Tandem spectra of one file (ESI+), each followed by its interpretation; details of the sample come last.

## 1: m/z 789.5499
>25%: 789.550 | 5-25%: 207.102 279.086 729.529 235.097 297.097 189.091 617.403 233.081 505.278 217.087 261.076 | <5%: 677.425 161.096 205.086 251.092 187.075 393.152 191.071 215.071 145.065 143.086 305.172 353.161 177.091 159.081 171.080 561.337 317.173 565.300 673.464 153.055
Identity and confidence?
Losses from the precursor: C2H4O2 to 729.529. Small ions: 143.086 C11H11+. Retention 7.2 min.

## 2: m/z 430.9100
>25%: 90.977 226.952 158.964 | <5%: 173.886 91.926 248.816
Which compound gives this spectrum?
Reads as inorganic or metal-containing ion. Retention 7.2 min.

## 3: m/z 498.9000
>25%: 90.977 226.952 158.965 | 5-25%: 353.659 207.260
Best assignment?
Probably not a sample metabolite as such: salt cluster ion, C7H3O10F6Na6+. Retention 7.3 min.

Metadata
Sample origin: Bacillus subtilis
Acquired on: Q Exactive
Medium: LB
Study: Bacilus subtilis fungus interaction II
